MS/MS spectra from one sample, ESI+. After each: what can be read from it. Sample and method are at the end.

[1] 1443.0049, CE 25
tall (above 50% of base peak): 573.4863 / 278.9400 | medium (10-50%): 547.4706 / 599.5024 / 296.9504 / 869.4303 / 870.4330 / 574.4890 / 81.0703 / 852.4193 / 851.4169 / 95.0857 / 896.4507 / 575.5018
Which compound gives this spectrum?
Small ions: 95.0857 C7H11+, 81.0703 C6H9+. No formula scored well. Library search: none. Retention 938 s.

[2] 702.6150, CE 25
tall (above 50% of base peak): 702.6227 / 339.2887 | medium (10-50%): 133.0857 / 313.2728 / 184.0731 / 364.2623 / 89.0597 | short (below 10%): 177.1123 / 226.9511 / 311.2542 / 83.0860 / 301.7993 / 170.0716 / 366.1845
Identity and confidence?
Small ions: 170.0716 C10H8N3+, 133.0857 C6H13O3+, 89.0597 C4H9O2+, 83.0860 C6H11+. No formula scored well. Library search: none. Retention 933 s.

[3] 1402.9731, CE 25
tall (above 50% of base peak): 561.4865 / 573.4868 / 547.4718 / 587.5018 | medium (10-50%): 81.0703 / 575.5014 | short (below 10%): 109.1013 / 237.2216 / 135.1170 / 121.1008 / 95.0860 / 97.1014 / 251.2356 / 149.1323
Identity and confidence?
Small ions: 149.1323 C11H17+, 135.1170 C10H15+, 121.1008 C9H13+, 109.1013 C8H13+, 97.1014 C7H13+, 95.0860 C7H11+, 81.0703 C6H9+. No formula scored well. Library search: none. Retention 947 s.

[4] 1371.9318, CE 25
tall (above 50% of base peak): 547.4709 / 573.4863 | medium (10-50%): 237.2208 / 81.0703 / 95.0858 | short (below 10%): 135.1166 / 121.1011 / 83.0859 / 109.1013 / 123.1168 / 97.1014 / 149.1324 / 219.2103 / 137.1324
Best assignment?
Best ion formula, uncertain: C75H137O17P2+. Another ion of the same compound would help confirm this. Some main peaks are unassigned, so the spectrum may be mixed. Retention 935 s.

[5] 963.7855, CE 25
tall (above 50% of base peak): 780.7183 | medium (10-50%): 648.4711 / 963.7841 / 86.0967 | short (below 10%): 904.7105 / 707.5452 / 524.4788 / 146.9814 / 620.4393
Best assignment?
Best ion formula, uncertain: C55H109N2NaO7P+. Retention 937 s.

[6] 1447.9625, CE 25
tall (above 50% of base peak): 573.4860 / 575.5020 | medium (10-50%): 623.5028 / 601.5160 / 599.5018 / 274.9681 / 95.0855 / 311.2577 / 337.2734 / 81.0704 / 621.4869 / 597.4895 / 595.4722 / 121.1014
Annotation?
Small ions: 121.1014 C9H13+, 95.0855 C7H11+, 81.0704 C6H9+. No formula scored well. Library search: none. Retention 938 s.

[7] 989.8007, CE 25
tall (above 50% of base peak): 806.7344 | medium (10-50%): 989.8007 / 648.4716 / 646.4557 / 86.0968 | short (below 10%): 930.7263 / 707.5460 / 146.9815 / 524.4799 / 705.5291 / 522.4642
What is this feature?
The ion is C57H111N2NaO7P+. Retention 945 s.

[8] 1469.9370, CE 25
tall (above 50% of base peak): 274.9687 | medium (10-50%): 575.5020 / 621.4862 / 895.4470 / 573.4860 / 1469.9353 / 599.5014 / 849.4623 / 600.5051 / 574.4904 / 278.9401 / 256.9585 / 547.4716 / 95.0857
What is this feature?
Best ion formula, uncertain: C81H140NaO17P2+. Another ion of the same compound would help confirm this. Some main peaks are unassigned, so the spectrum may be mixed. Retention 945 s.

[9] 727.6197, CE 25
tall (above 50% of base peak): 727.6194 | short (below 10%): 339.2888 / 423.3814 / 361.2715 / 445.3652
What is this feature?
Best ion formula, uncertain: C45H84NaO5+. Likely class: Glycerolipids. (p = 0.77). Retention 944 s.
Fragment ions: 339.2888: C21H39O3+ | 361.2715: C21H38NaO3+ | 423.3814: C25H52NaO3+ | 445.3652: C27H50NaO3+ | 727.6194: precursor

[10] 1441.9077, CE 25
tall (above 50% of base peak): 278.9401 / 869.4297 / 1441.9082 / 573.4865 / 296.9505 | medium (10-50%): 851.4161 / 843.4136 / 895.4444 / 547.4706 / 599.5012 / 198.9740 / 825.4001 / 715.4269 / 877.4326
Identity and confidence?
No formula scored well. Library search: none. Retention 938 s.

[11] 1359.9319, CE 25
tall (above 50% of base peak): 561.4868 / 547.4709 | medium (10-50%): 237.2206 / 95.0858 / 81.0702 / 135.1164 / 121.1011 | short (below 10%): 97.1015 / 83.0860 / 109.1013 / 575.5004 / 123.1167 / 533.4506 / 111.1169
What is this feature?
Small ions: 123.1167 C9H15+, 121.1011 C9H13+, 109.1013 C8H13+, 97.1015 C7H13+, 95.0858 C7H11+, 83.0860 C6H11+, 81.0702 C6H9+. No formula scored well. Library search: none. Retention 942 s.

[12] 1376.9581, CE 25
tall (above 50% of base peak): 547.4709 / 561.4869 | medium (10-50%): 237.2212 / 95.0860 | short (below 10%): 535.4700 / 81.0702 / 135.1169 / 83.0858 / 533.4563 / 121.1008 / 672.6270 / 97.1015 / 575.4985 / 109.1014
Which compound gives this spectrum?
Small ions: 135.1169 C10H15+, 121.1008 C9H13+, 109.1014 C8H13+, 97.1015 C7H13+, 95.0860 C7H11+, 83.0858 C6H11+, 81.0702 C6H9+. No formula scored well. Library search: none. Retention 944 s.

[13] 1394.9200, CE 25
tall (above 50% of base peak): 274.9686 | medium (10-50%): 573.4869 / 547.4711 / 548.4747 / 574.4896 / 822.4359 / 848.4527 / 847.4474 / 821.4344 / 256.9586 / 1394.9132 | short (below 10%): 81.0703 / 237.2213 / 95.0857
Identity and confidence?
Best ion formula, uncertain: C75H136NaO17P2+. The selected precursor is its M+1 isotope peak. Retention 938 s.

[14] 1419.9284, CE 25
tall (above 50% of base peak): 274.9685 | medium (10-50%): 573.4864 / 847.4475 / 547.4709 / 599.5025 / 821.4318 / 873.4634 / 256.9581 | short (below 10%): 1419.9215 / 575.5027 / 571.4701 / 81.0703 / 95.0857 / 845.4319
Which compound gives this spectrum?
Best ion formula, uncertain: C77H138NaO17P2+. Some main peaks are unassigned, so the spectrum may be mixed. Retention 942 s.

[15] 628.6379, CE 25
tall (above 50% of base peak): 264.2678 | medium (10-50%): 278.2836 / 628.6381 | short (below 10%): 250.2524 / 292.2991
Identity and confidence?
Likely formula C43H85NO3 ([M+H-2H2O]+, ion C43H82NO+). Likely class: Sphingolipids. (p = 0.75). Retention 935 s.
Fragment ions: 250.2524: C17H32N+ | 264.2678: C18H34N+ | 278.2836: C19H36N+ | 628.6381: precursor

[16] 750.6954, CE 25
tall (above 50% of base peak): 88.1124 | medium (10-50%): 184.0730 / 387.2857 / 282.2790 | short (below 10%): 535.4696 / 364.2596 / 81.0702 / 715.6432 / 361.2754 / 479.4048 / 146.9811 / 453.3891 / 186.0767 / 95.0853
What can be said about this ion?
Best ion formula, uncertain: C47H92NO5+. (p = 0.54). Retention 941 s.
Fragment ions: 81.0702: C6H9+ | 95.0853: C7H11+ | 184.0730: C9H12O4+• | 282.2790: C18H36NO+

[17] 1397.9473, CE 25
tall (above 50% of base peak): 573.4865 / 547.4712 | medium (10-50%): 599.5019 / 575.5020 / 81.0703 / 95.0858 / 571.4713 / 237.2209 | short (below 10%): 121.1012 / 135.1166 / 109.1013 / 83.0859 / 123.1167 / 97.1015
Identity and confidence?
The ion is C77H139O17P2+. This scan alone may not settle the call. Some main peaks are unassigned, so the spectrum may be mixed. Retention 941 s.

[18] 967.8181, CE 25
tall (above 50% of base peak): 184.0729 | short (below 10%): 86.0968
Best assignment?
Best ion formula, uncertain: C57H112N2O7P+. (p = 0.60). Retention 943 s.
Fragment ions: 184.0729: C5H15NO4P+

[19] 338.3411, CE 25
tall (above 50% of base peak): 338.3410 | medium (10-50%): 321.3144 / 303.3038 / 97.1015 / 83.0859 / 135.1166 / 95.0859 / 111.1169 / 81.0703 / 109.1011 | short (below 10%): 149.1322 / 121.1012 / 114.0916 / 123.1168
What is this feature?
The ion is C22H44NO+. Likely class: Fatty Acyls. (p = 1.00). Retention 943 s.
Fragment ions: 81.0703: C6H9+ | 83.0859: C6H11+ | 95.0859: C7H11+ | 97.1015: C7H13+ | 109.1011: C8H13+ | 111.1169: C8H15+ | 114.0916: C6H12NO+ | 121.1012: C9H13+ | 123.1168: C9H15+ | 135.1166: C10H15+ | 149.1322: C11H17+ loss of C11H27NO | 338.3410: precursor

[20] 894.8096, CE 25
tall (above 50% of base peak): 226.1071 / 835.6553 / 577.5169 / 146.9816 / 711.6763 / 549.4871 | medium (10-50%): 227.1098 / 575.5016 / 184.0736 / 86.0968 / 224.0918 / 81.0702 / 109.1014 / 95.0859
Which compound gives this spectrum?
Small ions: 109.1014 C8H13+, 95.0859 C7H11+, 86.0968 C5H12N+, 81.0702 C6H9+. No formula scored well. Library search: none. Retention 944 s.

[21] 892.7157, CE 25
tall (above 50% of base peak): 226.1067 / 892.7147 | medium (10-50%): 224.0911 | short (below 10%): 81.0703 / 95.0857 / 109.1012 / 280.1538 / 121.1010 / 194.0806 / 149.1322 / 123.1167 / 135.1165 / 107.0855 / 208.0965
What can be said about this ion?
Small ions: 149.1322 C11H17+, 135.1165 C10H15+, 123.1167 C9H15+, 121.1010 C9H13+, 109.1012 C8H13+, 95.0857 C7H11+, 81.0703 C6H9+. No formula scored well. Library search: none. Retention 940 s.

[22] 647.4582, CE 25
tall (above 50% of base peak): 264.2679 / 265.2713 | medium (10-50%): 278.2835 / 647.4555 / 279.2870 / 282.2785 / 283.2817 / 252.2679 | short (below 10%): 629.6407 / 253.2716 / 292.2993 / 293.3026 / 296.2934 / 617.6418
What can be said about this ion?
Best ion formula, uncertain: C42H64O3P+. This scan alone may not settle the call. Some main peaks are unassigned, so the spectrum may be mixed. The spectrum may be mixed. Retention 933 s.

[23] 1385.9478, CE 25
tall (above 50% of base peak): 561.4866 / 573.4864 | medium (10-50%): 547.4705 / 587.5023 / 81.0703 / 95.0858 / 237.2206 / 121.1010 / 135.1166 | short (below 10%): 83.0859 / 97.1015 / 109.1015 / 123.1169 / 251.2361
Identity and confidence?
Small ions: 135.1166 C10H15+, 123.1169 C9H15+, 121.1010 C9H13+, 109.1015 C8H13+, 97.1015 C7H13+, 95.0858 C7H11+, 83.0859 C6H11+, 81.0703 C6H9+. No formula scored well. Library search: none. Retention 947 s.

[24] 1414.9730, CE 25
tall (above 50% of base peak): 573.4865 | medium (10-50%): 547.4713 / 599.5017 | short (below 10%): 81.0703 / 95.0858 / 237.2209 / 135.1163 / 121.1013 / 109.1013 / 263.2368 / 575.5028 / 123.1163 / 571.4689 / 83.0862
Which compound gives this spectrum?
Best ion formula, uncertain: C77H142NO17P2+. Some main peaks are unassigned, so the spectrum may be mixed. Retention 936 s.

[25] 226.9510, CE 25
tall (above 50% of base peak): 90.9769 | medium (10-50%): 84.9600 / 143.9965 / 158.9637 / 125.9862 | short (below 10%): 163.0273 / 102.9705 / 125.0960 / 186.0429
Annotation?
Likely inorganic or metal-containing ion. (p = 0.80) The spectrum may be mixed. Retention 937 s.

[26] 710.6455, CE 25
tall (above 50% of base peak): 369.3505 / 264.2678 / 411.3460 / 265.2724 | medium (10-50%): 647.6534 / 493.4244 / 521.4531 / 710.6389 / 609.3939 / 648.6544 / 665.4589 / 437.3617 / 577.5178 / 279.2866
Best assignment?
No formula scored well. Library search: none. Retention 934 s.

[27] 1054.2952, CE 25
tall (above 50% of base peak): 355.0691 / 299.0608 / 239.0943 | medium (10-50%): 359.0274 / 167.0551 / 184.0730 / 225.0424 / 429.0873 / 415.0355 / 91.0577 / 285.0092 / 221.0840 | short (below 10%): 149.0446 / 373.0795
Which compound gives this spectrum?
Likely siloxane background ion. (p = 0.95). Retention 937 s.

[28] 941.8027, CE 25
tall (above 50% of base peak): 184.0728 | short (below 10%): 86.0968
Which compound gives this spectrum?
Best ion formula, uncertain: C55H110N2O7P+. (p = 0.72). Retention 942 s.
Fragment ions: 184.0728: C5H15NO4P+

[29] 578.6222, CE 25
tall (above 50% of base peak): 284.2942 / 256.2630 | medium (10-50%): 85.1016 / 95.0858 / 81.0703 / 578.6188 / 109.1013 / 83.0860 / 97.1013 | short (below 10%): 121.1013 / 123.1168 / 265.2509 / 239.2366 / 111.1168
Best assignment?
Ranked ion formulas (unconfirmed): C39H80NO+ (score 0.82, explains 85%). Assuming C39H80NO+: peaks explained: 284.2942 C18H38NO+, 256.2630 C16H34NO+, 239.2366 C16H31O+, 123.1168 C9H15+, 121.1013 C9H13+, 111.1168 C8H15+, 109.1013 C8H13+, 97.1013 C7H13+, 95.0858 C7H11+, 85.1016 C6H13+, 83.0860 C6H11+, 81.0703 C6H9+. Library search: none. Retention 945 s.

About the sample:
Organism or sample type: Homo sapiens
MS platform: ABI Sciex 6600 TripleTOF
Strain: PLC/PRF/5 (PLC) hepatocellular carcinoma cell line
Genotype: wild type
Material: Cultured cells
Sample: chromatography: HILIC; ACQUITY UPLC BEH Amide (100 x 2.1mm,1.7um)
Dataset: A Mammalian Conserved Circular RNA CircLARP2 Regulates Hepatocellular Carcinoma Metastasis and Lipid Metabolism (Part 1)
